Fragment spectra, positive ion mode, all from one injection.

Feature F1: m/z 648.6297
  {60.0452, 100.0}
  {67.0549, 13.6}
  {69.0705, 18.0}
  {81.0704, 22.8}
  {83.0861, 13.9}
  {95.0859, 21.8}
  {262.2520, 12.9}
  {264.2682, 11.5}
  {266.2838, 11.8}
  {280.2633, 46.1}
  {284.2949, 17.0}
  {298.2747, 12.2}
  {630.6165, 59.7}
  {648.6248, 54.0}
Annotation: Small ions: 95.0859 C7H11+, 83.0861 C6H11+, 81.0704 C6H9+, 69.0705 C5H9+, 67.0549 C5H7+. RT = 16.3 min

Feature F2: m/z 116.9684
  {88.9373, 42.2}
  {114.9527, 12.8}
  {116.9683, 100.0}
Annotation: Likely inorganic or metal-containing ion. RT = 16.4 min

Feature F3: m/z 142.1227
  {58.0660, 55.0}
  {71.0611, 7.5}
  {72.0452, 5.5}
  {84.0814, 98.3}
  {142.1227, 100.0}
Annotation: Likely formula C8H15NO ([M+H]+, ion C8H16NO+). RT = 16.4 min.
Assigned peaks: 142.1227 = C8H16NO+ precursor; 84.0814 = C5H10N+ (C3H6O lost); 72.0452 = C3H6NO+ (C5H10 lost); 58.0660 = C3H8N+ (C5H8O lost)

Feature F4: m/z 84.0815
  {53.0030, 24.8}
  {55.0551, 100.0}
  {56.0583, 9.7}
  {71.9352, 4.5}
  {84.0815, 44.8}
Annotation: Best ion formula, uncertain: C5H10N+. RT = 16.4 min.
Assigned peaks: 84.0815 = C5H10N+ precursor; 55.0551 = C4H7+ (CH3N lost)

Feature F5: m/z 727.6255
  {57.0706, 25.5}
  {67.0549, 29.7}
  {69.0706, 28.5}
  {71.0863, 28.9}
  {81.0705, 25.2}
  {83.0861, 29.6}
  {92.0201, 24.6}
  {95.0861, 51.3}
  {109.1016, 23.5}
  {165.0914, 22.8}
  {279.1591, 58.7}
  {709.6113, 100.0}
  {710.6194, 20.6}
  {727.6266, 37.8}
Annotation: Best ion formula, uncertain: C47H83O5+. RT = 16.4 min.
Assigned peaks: 727.6266 = C47H83O5+ precursor; 279.1591 = C16H23O4+; 165.0914 = C10H13O2+; 109.1016 = C8H13+; 95.0861 = C7H11+; 83.0861 = C6H11+; 81.0705 = C6H9+; 71.0863 = C5H11+; 69.0706 = C5H9+; 67.0549 = C5H7+; 57.0706 = C4H9+

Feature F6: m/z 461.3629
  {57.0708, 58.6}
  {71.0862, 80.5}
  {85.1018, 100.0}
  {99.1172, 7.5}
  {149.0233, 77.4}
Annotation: [M+H]+ of C29H48O4; a weak lead is CC(C)CCCCCCCCOC(=O)c1ccccc1C(=O)OCCCCCCCC(C)C or something close to it. Likely class: Benzene and substituted derivatives. RT = 16.4 min.
Possible structures for C29H48O4 [M+H]+ (probability): CC(C)CCCCCCCCOC(=O)c1ccccc1C(=O)OCCCCCCCC(C)C (0.16); 1-O-decyl 2-O-undecyl benzene-1,2-dicarboxylate, CCCCCCCCCCCOC(=O)c1ccccc1C(=O)OCCCCCCCCCC (0.08); CC(C)CCCCCCCCCCOC(=O)c1ccccc1C(=O)OCCCCCC(C)C (0.05); 1-O-decyl 2-O-(9-methyldecyl) benzene-1,2-dicarboxylate, CCCCCCCCCCOC(=O)c1ccccc1C(=O)OCCCCCCCCC(C)C (0.04); 2-O-(8-methylnonyl) 1-O-undecyl benzene-1,2-dicarboxylate, CCCCCCCCCCCOC(=O)c1ccccc1C(=O)OCCCCCCCC(C)C (0.03); none of these (0.64)
Assigned peaks: 149.0233 = C8H5O3+; 99.1172 = C7H15+; 85.1018 = C6H13+; 71.0862 = C5H11+; 57.0708 = C4H9+

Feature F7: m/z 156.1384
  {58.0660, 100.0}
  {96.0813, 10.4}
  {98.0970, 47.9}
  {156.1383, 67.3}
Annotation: [M+H]+ of C9H17NO; best candidate, uncertain: Triacetonamine, CC1(C)CC(=O)CC(C)(C)N1. RT = 16.4 min.
Possible structures for C9H17NO [M+H]+ (probability): Triacetonamine, CC1(C)CC(=O)CC(C)(C)N1 (0.66); none of these (0.34)
Assigned peaks: 156.1383 = C9H18NO+ precursor; 98.0970 = C6H12N+ (C3H6O lost); 96.0813 = C6H10N+ (C3H8O lost); 58.0660 = C3H8N+ (C6H10O lost)

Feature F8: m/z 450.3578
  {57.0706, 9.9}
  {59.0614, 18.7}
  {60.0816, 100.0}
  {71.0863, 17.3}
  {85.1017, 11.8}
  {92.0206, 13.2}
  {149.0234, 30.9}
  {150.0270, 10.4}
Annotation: Best ion formula, uncertain: C27H48NO4+. This ion alone may not settle the call. RT = 16.5 min.
Assigned peaks: 149.0234 = C8H5O3+; 85.1017 = C6H13+; 71.0863 = C5H11+; 57.0706 = C4H9+

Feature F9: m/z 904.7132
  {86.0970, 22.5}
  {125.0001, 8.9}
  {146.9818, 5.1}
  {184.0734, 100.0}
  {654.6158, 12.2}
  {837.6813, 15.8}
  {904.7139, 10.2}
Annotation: Likely formula C54H98NO7P ([M+H]+, ion C54H99NO7P+). RT = 16.5 min.
Assigned peaks: 904.7139 = C54H99NO7P+ precursor; 837.6813 = C53H92NO4P+•; 184.0734 = C5H15NO4P+; 125.0001 = C2H6O4P+; 86.0970 = C5H12N+

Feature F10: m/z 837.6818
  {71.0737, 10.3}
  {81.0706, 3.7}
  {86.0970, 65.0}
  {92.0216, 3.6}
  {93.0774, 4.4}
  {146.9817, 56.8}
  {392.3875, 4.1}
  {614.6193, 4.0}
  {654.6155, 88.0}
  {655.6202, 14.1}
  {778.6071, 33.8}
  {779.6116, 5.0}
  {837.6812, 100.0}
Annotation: Ion formula C47H95N2NaO6P+; adduct and structure open. RT = 16.5 min

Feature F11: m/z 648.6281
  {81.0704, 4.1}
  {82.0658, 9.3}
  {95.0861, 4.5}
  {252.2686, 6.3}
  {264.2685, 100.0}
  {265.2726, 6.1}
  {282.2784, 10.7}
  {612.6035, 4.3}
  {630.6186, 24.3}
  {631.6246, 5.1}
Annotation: Ion formula C42H82NO3+; adduct and structure open. RT = 16.5 min

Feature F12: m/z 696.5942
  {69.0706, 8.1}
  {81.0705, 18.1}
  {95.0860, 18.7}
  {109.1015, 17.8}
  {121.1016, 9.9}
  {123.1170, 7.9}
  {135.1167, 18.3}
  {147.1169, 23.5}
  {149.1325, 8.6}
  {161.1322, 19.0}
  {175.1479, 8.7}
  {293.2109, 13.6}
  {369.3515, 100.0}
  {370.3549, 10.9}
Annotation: Likely formula C45H74O4 ([M+NH4]+, ion C45H78NO4+). RT = 16.5 min

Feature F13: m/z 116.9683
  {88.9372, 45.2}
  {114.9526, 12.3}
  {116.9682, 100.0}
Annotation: Likely inorganic or metal-containing ion. RT = 16.5 min

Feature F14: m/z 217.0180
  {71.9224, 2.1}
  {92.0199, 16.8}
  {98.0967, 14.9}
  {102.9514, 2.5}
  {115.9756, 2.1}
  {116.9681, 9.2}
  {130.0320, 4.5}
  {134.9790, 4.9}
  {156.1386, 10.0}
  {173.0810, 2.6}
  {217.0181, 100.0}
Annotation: Likely inorganic or metal-containing ion. A better scan would help confirm this. RT = 16.6 min

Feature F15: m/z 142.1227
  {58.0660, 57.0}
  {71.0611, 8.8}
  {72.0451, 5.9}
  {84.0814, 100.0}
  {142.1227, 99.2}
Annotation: Likely formula C8H15NO ([M+H]+, ion C8H16NO+). RT = 16.6 min.
Assigned peaks: 142.1227 = C8H16NO+ precursor; 84.0814 = C5H10N+ (C3H6O lost); 72.0451 = C3H6NO+ (C5H10 lost); 58.0660 = C3H8N+ (C5H8O lost)

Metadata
Mass spectrometer: Q-Exactive MS
Study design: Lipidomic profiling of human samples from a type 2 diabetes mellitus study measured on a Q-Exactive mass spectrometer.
Run type: pooled QC
Data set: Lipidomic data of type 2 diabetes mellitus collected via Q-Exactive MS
Keywords: metabolomics
